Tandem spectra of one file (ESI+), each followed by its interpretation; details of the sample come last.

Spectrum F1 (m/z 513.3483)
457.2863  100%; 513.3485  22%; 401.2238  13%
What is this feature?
Neutral losses: C4H8 to 457.2863. Assigned ions: 457.2863 C28H42O3P+, 401.2238 C24H34O3P+. Ion formula probably C32H50O3P+. Confidence 0.72. Observed at 44.0 min.
Structure candidates for C32H49O3P [M+H]+, most likely first: CC(C)COp1oc2c(C(C)(C)C)cc(C(C)(C)C)cc2c2cc(C(C)(C)C)cc(C(C)(C)C)c2o1: 12%; CCCCOp1oc2c(C(C)(C)C)cc(C(C)(C)C)cc2c2cc(C(C)(C)C)cc(C(C)(C)C)c2o1 (in silico): 8%; CC(C)COp1oc2c(CC(C)C)cc(CC(C)C)cc2c2cc(CC(C)C)cc(CC(C)C)c2o1: 4%; not listed: 76%

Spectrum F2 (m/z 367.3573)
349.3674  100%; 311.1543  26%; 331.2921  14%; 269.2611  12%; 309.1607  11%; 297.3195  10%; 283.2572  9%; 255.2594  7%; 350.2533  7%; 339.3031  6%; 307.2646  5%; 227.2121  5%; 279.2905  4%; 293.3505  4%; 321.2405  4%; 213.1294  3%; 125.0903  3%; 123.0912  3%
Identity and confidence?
Ion formula probably C24H47O2+. Much of the strong signal is not assigned to this ion. Observed at 43.1 min.

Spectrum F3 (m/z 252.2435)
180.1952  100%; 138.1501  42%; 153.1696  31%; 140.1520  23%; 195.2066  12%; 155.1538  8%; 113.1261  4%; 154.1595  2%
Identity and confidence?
Composition C15H30N3+; not identified further. This scan alone may not settle the call. Much of the strong signal is not assigned to this ion. Observed at 43.0 min.

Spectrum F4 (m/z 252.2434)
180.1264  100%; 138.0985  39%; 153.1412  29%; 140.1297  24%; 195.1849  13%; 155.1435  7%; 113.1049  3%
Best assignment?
Ion formula probably C15H30N3+. This scan alone may not settle the call. Much of the strong signal is not assigned to this ion. Observed at 44.1 min.

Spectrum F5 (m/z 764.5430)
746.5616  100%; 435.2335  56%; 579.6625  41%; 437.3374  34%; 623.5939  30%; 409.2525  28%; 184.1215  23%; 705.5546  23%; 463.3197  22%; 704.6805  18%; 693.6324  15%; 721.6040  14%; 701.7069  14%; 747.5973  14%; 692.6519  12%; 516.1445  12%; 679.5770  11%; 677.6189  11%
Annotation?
Ion formula probably C40H79NO10P+. This scan alone may not settle the call. Much of the strong signal is not assigned to this ion. Observed at 44.4 min.

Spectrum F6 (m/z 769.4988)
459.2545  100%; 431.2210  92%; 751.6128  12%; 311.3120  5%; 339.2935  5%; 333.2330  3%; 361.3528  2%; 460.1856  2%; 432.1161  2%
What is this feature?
Ion formula probably C40H75NaO10P+. This ion alone may not settle the call. Observed at 44.4 min.

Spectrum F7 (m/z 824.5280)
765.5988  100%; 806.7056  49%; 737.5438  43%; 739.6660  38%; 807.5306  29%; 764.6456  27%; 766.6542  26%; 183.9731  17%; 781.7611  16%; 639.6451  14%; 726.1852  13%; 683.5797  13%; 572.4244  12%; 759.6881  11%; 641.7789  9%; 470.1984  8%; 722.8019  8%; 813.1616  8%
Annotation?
Composition C41H79NO13P+; not identified further. This ion alone may not settle the call. Much of the strong signal is not assigned to this ion. Observed at 44.4 min.

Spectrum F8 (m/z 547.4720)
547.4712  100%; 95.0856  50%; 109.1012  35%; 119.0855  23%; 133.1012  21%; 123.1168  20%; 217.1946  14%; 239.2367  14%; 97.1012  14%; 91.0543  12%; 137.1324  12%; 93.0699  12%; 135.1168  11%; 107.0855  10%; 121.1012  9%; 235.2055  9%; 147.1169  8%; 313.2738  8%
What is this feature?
Ion formula probably C35H63O4+. Observed at 44.4 min.

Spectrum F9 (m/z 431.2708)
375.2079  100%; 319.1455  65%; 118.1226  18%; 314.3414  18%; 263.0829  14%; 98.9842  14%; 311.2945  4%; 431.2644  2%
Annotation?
Neutral losses: C4H8 to 375.2079. Low-mass fragments fit 118.1226 C6H16NO+. Observed at 42.8 min.

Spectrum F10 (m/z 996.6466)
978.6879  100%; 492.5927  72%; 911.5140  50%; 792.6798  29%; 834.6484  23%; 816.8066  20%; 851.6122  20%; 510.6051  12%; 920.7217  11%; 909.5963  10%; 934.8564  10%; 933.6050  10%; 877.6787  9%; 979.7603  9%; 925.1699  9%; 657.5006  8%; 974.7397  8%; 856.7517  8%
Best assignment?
Ion formula probably C50H94NO18+. This ion alone may not settle the call. Much of the strong signal is not assigned to this ion. Observed at 44.7 min.

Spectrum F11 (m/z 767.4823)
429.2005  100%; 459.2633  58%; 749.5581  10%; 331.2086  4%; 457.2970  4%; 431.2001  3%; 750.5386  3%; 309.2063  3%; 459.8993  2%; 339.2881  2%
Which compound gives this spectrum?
Ion C40H73NaO10P+, likely [M+Na]+ of C40H73O10P; structure open. This scan alone may not settle the call. Confidence 0.86. Observed at 42.9 min.

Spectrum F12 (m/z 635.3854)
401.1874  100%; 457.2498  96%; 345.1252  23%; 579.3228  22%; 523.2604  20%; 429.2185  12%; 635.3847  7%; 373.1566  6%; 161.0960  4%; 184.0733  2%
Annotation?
Neutral losses: C4H8 to 579.3228. Tentative formulas, best first: C39H56O5P+ (100% of fragment height). Observed at 43.4 min.

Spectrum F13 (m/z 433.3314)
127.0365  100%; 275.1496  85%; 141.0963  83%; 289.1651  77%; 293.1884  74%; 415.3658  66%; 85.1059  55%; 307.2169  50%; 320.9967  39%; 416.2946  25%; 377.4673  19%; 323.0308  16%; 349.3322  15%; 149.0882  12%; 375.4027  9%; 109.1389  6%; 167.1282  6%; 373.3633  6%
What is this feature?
Ion formula probably C27H45O4+. This scan alone may not settle the call. Much of the strong signal is not assigned to this ion. Observed at 43.7 min.

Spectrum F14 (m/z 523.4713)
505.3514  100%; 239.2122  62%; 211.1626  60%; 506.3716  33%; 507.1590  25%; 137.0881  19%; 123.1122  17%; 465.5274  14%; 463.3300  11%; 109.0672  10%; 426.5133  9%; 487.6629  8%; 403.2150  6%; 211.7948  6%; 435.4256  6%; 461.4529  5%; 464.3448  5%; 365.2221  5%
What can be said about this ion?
Composition C33H63O4+; not identified further. This scan alone may not settle the call. Observed at 44.3 min.

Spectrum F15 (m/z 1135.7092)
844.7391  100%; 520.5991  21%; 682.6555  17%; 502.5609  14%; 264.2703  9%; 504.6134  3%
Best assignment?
Ion C57H103N2O20+, likely [M+H-H2O]+ of C57H104N2O21; structure open. This scan alone may not settle the call. Confidence 0.75. Observed at 43.6 min.
Structure candidates for C57H104N2O21 [M+H-H2O]+, most likely first: GM3 d18:1/16:0, CCCCCCCCCCCCCC=CC(O)C(COC1OC(CO)C(OC2OC(CO)C(O)C(OC3(C(=O)O)CC(O)C(NC(C)=O)C(C(O)C(O)CO)O3)C2O)C(O)C1O)NC(=O)CCCCCCCCCCCCCCC: 21%; not listed: 79%

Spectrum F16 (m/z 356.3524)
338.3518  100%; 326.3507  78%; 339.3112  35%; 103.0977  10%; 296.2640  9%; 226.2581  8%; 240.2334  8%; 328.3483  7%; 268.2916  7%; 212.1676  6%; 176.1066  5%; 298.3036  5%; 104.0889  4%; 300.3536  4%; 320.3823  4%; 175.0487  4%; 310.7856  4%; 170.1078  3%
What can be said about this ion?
Ion formula probably C22H46NO2+. Observed at 44.0 min.

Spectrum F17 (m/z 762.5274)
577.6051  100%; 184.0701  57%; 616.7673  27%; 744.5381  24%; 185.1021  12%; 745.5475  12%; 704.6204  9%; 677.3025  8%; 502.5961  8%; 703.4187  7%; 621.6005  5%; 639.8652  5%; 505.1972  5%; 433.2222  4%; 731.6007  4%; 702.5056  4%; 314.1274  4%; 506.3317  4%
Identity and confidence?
Ion formula probably C40H77NO10P+. Much of the strong signal is not assigned to this ion. Observed at 42.8 min.

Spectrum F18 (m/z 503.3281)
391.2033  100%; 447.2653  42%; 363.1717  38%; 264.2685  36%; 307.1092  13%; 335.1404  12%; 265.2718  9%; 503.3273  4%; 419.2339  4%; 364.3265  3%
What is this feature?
Neutral losses: C4H8 to 447.2653. Fragment formulas: 447.2653 C26H40O4P+, 391.2033 C22H32O4P+. [M+H]+ of C30H47O4P; best candidate, uncertain: bis(2,4-ditert-butylphenyl) ethyl phosphate, CCOP(=O)(Oc1ccc(C(C)(C)C)cc1C(C)(C)C)Oc1ccc(C(C)(C)C)cc1C(C)(C)C. Likely class: Organic phosphoric acids and derivatives. Confidence 0.51. Observed at 43.8 min.
Structure candidates for C30H47O4P [M+H]+, most likely first: bis(2,4-ditert-butylphenyl) ethyl phosphate, CCOP(=O)(Oc1ccc(C(C)(C)C)cc1C(C)(C)C)Oc1ccc(C(C)(C)C)cc1C(C)(C)C: 51%; not listed: 49%

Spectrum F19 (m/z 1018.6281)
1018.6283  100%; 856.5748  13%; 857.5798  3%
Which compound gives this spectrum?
Neutral losses: C6H10O5 to 856.5748. [M+Na]+ of C50H93NO18; a weak lead is iGb3Cer d18:1/14:0, CCCCCCCCCCCCCC=CC(O)C(COC1OC(CO)C(OC2OC(CO)C(O)C(OC3OC(CO)C(O)C(O)C3O)C2O)C(O)C1O)NC(=O)CCCCCCCCCCCCC or something close to it. Confidence 0.52. Observed at 44.7 min.
Structure candidates for C50H93NO18 [M+Na]+, most likely first: CCCCCCCCCCCCCC=CC(O)C(COC1OC(CO)C(OC2OC(CO)C(OC3OC(CO)C(O)C(O)C3O)C(O)C2O)C(O)C1O)NC(=O)CCCCCCCCCCCCC: 25%; iGb3Cer d18:1/14:0, CCCCCCCCCCCCCC=CC(O)C(COC1OC(CO)C(OC2OC(CO)C(O)C(OC3OC(CO)C(O)C(O)C3O)C2O)C(O)C1O)NC(=O)CCCCCCCCCCCCC: 9%; CCCCCCCCCCCCC=CC(O)C(COC1OC(CO)C(OC2OC(CO)C(OC3OC(CO)C(O)C(O)C3O)C(O)C2O)C(O)C1O)NC(=O)CCCCCCCCCCCCCC: 4%; CCCCCCCCCCCC=CC(O)C(COC1OC(CO)C(OC2OC(CO)C(OC3OC(CO)C(O)C(O)C3O)C(O)C2O)C(O)C1O)NC(=O)CCCCCCCCCCCCCCC: 4%; CCCCCCCCCCCCCCCC=CC(O)C(COC1OC(CO)C(OC2OC(CO)C(OC3OC(CO)C(O)C(O)C3O)C(O)C2O)C(O)C1O)NC(=O)CCCCCCCCCCC: 3%; not listed: 55%

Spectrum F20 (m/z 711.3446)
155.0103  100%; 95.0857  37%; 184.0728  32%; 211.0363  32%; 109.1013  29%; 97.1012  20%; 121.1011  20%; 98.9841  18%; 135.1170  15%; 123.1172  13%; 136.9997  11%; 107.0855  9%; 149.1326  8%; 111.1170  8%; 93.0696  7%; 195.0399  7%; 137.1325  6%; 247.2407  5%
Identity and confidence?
Low-mass fragments fit 109.1013 C8H13+, 97.1012 C7H13+, 95.0857 C7H11+. Observed at 44.8 min.

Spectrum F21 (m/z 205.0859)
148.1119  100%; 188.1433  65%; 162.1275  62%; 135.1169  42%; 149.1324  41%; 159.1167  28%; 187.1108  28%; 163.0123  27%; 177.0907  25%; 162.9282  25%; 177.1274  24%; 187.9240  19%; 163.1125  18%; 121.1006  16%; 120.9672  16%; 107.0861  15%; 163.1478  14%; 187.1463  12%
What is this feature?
Neutral losses: CO to 177.0907. Ion formula probably C12H13O3+. The call may need more than this one scan. Observed at 44.6 min.

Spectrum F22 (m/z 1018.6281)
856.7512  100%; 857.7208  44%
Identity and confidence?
Ion formula probably C50H93NNaO18+. This scan alone may not settle the call. Observed at 44.7 min.

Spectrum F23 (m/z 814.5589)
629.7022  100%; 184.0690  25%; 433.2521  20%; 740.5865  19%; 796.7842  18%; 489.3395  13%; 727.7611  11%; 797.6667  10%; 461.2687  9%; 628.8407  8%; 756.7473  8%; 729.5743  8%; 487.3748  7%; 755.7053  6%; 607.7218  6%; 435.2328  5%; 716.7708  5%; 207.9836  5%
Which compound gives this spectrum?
Fragment formulas: 487.3748 C31H51O4+, 461.2687 C23H42O7P+. Ion formula probably C44H81NO10P+. Much of the strong signal is not assigned to this ion. Observed at 45.1 min.

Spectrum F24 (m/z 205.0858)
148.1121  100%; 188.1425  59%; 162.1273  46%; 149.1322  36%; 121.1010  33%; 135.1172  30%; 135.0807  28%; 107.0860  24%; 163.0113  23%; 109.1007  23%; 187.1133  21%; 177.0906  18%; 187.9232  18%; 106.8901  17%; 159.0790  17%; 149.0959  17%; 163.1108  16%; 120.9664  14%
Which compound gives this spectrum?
Neutral losses: CO to 177.0906. Ion formula probably C12H13O3+. The call may need more than this one scan. Observed at 43.5 min.

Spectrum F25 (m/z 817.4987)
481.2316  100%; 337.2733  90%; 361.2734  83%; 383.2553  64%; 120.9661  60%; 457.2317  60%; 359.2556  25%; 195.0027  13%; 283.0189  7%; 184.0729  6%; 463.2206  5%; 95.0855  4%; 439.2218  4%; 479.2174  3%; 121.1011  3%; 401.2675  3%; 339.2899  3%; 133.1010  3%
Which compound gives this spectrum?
Fragment formulas: 463.2206 C23H37NaO6P+, 283.0189 C6H13NaO9P+, 195.0027 C3H9NaO6P+, 95.0855 C7H11+. Ion formula probably C44H75NaO10P+. Observed at 43.0 min.

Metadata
Sample origin: Homo sapiens
Mass spectrometer: LTQ Orbitrap Velos
Time: 36 h
Extract: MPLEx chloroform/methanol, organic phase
Treatment: mock infection
Material: primary human airway epithelial cells
Method: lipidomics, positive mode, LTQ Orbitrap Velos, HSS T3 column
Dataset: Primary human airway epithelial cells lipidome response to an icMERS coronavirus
